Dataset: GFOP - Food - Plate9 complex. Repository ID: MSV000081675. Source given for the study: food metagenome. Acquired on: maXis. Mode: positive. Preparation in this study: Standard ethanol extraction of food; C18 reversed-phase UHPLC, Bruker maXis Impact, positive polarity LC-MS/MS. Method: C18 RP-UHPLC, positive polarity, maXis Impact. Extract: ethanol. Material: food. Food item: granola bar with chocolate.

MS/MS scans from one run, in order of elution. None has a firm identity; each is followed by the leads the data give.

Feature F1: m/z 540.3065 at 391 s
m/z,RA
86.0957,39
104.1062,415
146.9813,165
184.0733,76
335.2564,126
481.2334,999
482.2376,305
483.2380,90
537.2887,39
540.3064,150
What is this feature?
Ion C26H48NNaO7P+, likely [M+Na]+ of C26H48NO7P; structure open. (p = 0.96).
Annotated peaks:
- 104.1062 C5H14NO+
- 146.9813 C2H5NaO4P+
- 481.2334 C23H39NaO7P+ (C3H9N lost)
- 540.3064 C26H48NNaO7P+ (precursor)

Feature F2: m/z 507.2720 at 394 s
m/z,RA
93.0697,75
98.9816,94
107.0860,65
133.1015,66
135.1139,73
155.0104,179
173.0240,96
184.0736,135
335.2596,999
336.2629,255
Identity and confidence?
Tentative composition C24H44O9P+. This spectrum alone may not be enough to confirm it.

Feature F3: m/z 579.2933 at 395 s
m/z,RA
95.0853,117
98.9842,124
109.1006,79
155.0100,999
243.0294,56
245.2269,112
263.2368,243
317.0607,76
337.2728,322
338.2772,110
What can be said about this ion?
Tentative composition C27H48O11P+. (p = 0.80).
Annotated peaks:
- 95.0853 C7H11+
- 98.9842 H4O4P+
- 109.1006 C8H13+
- 155.0100 C3H8O5P+
- 243.0294 C13H7O5+
- 245.2269 C18H29+
- 263.2368 C18H31O+
- 337.2728 C21H37O3+

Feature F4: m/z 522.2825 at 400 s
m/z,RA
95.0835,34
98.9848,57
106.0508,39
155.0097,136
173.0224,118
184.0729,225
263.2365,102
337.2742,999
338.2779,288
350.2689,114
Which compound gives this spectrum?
Probably LPS 18:2, C24H44NO9P, as [M+H]+. (p = 0.72).
Annotated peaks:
- 98.9848 H4O4P+
- 155.0097 C3H8O5P+
- 184.0729 C5H15NO4P+
- 263.2365 C18H31O+
- 337.2742 C21H37O3+
- 350.2689 C21H36NO3+

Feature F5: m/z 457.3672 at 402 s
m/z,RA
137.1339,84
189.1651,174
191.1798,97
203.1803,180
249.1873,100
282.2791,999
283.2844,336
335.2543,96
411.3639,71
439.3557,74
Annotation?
The ion is C30H49O3+. Much of the strong signal is not assigned to this ion.

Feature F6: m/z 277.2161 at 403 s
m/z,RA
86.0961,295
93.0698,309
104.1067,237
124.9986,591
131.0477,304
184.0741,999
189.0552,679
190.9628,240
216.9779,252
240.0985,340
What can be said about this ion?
Small ions: 93.0698 C7H9+, 86.0961 C5H12N+.

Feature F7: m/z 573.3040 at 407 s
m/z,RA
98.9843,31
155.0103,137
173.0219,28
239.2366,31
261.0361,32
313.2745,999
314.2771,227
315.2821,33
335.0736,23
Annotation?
Probably LPI 16:0, C25H49O12P, as [M+H]+. (p = 0.90).
Annotated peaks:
- 155.0103 C3H8O5P+
- 313.2745 C19H37O3+

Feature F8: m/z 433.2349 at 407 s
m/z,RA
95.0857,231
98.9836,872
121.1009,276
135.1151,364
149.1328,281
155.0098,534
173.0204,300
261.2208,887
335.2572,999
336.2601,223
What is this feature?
Ion C21H38O7P+, likely [M+H]+ of C21H37O7P; structure open. Class: Glycerophospholipids. (p = 0.89).
Annotated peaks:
- 95.0857 C7H11+
- 98.9836 H4O4P+
- 121.1009 C9H13+
- 149.1328 C11H17+
- 155.0098 C3H8O5P+
- 173.0204 C3H10O6P+
- 261.2208 C18H29O+
- 335.2572 C21H35O3+ (H3PO4 lost)

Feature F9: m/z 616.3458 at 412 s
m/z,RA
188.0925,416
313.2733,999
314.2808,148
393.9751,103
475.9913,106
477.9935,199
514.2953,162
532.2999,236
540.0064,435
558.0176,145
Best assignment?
Ion C27H55NO12P+, likely [M+H]+ of C27H54NO12P; structure open.

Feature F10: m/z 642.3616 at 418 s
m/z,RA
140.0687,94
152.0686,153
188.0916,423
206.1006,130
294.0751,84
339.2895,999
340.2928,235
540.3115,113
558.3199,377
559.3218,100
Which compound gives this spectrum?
Not annotated.

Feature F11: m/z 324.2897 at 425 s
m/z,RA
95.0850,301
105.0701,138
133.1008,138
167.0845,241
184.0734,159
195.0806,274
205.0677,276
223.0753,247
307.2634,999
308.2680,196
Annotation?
Tentative composition C20H38NO2+. This spectrum alone may not be enough to confirm it.

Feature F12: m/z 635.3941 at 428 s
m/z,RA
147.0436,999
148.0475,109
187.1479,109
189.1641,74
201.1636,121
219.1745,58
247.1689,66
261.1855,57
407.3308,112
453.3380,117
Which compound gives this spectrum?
[M+H]+ of C39H54O7; a weak lead is CC1(C)CCC2(C(=O)O)CCC3(C)C(=CCC4C5(C)CC(O)C(O)C(C)(COC(=O)C=Cc6ccc(O)cc6)C5CCC43C)C2C1 or something close to it. (p = 0.51).
Possible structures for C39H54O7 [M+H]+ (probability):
- 3-O-Coumaroylarjunolic acid, CC1(C)CCC2(C(=O)O)CCC3(C)C(=CCC4C5(C)CC(O)C(OC(=O)C=Cc6ccc(O)cc6)C(C)(CO)C5CCC43C)C2C1, p=0.07
- 3-O-trans-p-coumaroyltormentic acid, CC1CCC2(C(=O)O)CCC3(C)C(=CCC4C5(C)CC(O)C(OC(=O)C=Cc6ccc(O)cc6)C(C)(C)C5CCC43C)C2C1(C)O, p=0.05
- 3-O-Coumaroylasiatic acid, CC1CCC2(C(=O)O)CCC3(C)C(=CCC4C5(C)CC(O)C(OC(=O)C=Cc6ccc(O)cc6)C(C)(CO)C5CCC43C)C2C1C, p=0.04
- CC1(C)CCC2(C(=O)O)CCC3(C)C(=CCC4C5(C)CC(O)C(O)C(C)(COC(=O)C=Cc6ccc(O)cc6)C5CCC43C)C2C1, p=0.04
- none of these, p=0.80
Annotated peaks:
- 147.0436 C9H7O2+
- 187.1479 C14H19+
- 189.1641 C14H21+
- 201.1636 C15H21+
- 219.1745 C15H23O+
- 247.1689 C16H23O2+
- 261.1855 C17H25O2+
- 407.3308 C29H43O+

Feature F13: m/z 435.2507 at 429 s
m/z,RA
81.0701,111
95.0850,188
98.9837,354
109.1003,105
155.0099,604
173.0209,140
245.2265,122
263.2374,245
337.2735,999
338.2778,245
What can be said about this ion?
A weak lead: LPA 18:2, C21H39O7P, [M+H]+. (p = 0.58).
Annotated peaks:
- 81.0701 C6H9+
- 95.0850 C7H11+
- 98.9837 H4O4P+
- 109.1003 C8H13+
- 155.0099 C3H8O5P+
- 173.0209 C3H10O6P+
- 245.2265 C18H29+
- 263.2374 C18H31O+
- 337.2735 C21H37O3+ (H3PO4 lost)

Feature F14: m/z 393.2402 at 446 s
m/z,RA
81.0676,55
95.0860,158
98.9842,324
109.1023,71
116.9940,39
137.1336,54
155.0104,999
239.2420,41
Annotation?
The ion is C19H38O6P+. Class: Glycerophospholipids. (p = 0.99).
Annotated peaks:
- 95.0860 C7H11+
- 98.9842 H4O4P+
- 155.0104 C3H8O5P+

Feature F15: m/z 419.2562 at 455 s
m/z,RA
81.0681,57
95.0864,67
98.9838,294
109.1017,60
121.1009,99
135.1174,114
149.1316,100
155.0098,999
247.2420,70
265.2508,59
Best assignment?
[M+H]+ of C21H39O6P; a weak lead is CPA(18:1(9Z)/0:0), CCCCCCCCC=CCCCCCCCC(=O)OCC1COP(=O)(O)O1 or something close to it. Class: Glycerophospholipids. (p = 0.50).
Annotated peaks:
- 98.9838 H4O4P+
- 109.1017 C8H13+
- 121.1009 C9H13+
- 135.1174 C10H15+
- 149.1316 C11H17+
- 155.0098 C3H8O5P+
- 247.2420 C18H31+
- 265.2508 C18H33O+

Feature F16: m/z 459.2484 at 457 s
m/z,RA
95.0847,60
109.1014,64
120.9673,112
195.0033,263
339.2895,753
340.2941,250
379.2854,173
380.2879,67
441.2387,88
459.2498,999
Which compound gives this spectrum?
The ion is C21H41NaO7P+.

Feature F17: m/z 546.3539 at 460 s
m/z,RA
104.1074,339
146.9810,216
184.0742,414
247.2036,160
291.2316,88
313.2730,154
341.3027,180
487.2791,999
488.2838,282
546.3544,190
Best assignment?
A weak lead: LPC 18:0, C26H54NO7P, [M+Na]+. (p = 0.52).
Annotated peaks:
- 104.1074 C5H14NO+
- 146.9810 C2H5NaO4P+
- 247.2036 C15H28NaO+
- 291.2316 C19H31O2+
- 313.2730 C19H37O3+
- 341.3027 C21H41O3+
- 487.2791 C23H45NaO7P+ (C3H9N lost)
- 546.3544 C26H54NNaO7P+ (precursor)

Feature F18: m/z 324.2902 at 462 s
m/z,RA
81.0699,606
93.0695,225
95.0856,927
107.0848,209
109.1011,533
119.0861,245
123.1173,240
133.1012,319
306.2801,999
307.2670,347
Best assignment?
The ion is C20H38NO2+. (p = 1.00).
Annotated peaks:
- 81.0699 C6H9+
- 93.0695 C7H9+
- 95.0856 C7H11+
- 107.0848 C8H11+
- 109.1011 C8H13+
- 119.0861 C9H11+
- 123.1173 C9H15+
- 133.1012 C10H13+

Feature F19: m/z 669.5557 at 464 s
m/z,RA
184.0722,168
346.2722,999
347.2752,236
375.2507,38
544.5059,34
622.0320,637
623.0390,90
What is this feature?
Tentative composition C40H74N2NaO4+. (p = 0.76).
Annotated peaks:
- 184.0722 C10H11NNaO+

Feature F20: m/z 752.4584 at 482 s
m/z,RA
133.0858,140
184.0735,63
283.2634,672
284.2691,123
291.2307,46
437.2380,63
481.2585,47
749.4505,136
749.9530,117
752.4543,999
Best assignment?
Small ions: 133.0858 C6H13O3+. Possible markers: 133.0858 (polyethylene glycol unit).

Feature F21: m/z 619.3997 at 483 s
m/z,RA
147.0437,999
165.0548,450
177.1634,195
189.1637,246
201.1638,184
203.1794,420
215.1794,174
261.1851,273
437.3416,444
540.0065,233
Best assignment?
[M+H]+ of C39H54O6; a weak lead is 3-O-cis-Coumaroylmaslinic acid, CC1(C)CCC2(C(=O)O)CCC3(C)C(=CCC4C5(C)CC(O)C(OC(=O)C=Cc6ccc(O)cc6)C(C)(C)C5CCC43C)C2C1 or something close to it. (p = 0.52).
Possible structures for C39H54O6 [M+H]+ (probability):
- 3-O-cis-Coumaroylmaslinic acid, CC1(C)CCC2(C(=O)O)CCC3(C)C(=CCC4C5(C)CC(O)C(OC(=O)C=Cc6ccc(O)cc6)C(C)(C)C5CCC43C)C2C1, p=0.17
- CC1CCC2(C(=O)O)CCC3(C)C(=CCC4C5(C)CC(O)C(OC(=O)C=Cc6ccc(O)cc6)C(C)(C)C5CCC43C)C2C1C, p=0.09
- none of these, p=0.74
Annotated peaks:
- 147.0437 C9H7O2+
- 165.0548 C9H9O3+
- 177.1634 C13H21+
- 189.1637 C14H21+
- 201.1638 C15H21+
- 203.1794 C15H23+
- 215.1794 C16H23+
- 261.1851 C17H25O2+
- 437.3416 C30H45O2+

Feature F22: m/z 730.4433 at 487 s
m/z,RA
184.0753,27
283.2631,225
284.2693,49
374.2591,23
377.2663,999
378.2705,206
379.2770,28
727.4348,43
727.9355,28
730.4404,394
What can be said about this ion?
Ranked ion formulas (unconfirmed): C43H60N3O7+, score 0.08.

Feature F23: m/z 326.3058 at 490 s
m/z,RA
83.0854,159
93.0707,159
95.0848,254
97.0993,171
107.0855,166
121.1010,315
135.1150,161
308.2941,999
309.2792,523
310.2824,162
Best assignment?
A weak lead: NAE 18:1, C20H39NO2, [M+H]+. (p = 0.52).
Annotated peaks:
- 83.0854 C6H11+
- 95.0848 C7H11+
- 107.0855 C8H11+
- 121.1010 C9H13+
- 308.2941 C20H38NO+ (H2O lost)
- 309.2792 C20H37O2+ (NH3 lost)

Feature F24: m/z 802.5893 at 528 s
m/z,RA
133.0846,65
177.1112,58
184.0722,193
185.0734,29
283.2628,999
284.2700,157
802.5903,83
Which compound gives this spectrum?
Likely CCCCCCCCCCCCCCCC(=O)OCCOCCOCCOCCOCCOCCOCCOCCOCCOCCOCCOCCO or a close isomer (C40H80O14, [M+NH4]+). Class: Fatty Acyls. (p = 0.70).
Possible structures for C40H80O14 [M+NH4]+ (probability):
- CCCCCCCCCCCCCCCC(=O)OCCOCCOCCOCCOCCOCCOCCOCCOCCOCCOCCOCCO, p=0.70
- none of these, p=0.30
Annotated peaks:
- 133.0846 C6H13O3+
- 177.1112 C8H17O4+
- 184.0722 C9H12O4+•
- 283.2628 C18H35O2+
- 802.5903 C40H84NO14+ (precursor)

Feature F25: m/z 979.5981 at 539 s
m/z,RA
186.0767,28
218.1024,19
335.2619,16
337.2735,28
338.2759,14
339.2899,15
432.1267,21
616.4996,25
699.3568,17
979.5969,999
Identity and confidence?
Unknown.

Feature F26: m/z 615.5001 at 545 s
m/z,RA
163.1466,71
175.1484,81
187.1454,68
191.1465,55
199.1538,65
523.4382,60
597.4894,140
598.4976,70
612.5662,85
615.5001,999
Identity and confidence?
Tentative composition C39H67O5+.

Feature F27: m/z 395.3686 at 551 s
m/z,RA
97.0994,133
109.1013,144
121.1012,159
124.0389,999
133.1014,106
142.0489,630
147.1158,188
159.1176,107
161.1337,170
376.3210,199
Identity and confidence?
Small ions: 147.1158 C11H15+, 142.0489 C6H8NO3+, 133.1014 C10H13+, 124.0389 C6H6NO2+, 121.1012 C9H13+, 109.1013 C8H13+.

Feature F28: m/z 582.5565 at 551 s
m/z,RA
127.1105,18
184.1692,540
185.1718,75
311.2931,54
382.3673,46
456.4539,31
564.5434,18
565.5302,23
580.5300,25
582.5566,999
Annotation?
Ranked ion formulas (unconfirmed): C35H72N3O3+, score 0.78. If right, neutral C35H71N3O3, [M+H]+. Under C35H72N3O3+: peaks explained: 565.5302 C35H69N2O3+, 456.4539 C32H58N+, 382.3673 C24H48NO2+, 311.2931 C20H39O2+, 184.1692 C11H22NO+.

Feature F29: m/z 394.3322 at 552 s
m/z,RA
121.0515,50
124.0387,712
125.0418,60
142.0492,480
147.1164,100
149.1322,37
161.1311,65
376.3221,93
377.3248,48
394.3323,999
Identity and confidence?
Tentative composition C24H44NO3+. (p = 0.53).
Annotated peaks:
- 124.0387 C6H6NO2+
- 142.0492 C6H8NO3+
- 147.1164 C11H15+
- 149.1322 C11H17+
- 394.3323 C24H44NO3+ (precursor)

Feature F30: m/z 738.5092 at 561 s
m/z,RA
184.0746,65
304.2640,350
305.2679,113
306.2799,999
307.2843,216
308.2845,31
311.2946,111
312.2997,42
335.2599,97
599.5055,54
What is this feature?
[M+H]+ of C41H72NO8P; a weak lead is CCC=CCC=CCC=CCCCCCCCC(=O)OCC(O)COP(=O)(O)OCCNC(=O)CCCCCCCC=CCC=CCCCCC or something close to it. (p = 0.50).
Possible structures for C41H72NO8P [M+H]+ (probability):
- CCC=CCC=CCC=CCCCCCCCC(=O)OCC(O)COP(=O)(O)OCCNC(=O)CCCCCCCC=CCC=CCCCCC, p=0.50
- none of these, p=0.50
Annotated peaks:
- 184.0746 C12H10NO+
- 304.2640 C20H34NO+
- 306.2799 C20H36NO+
- 311.2946 C20H39O2+
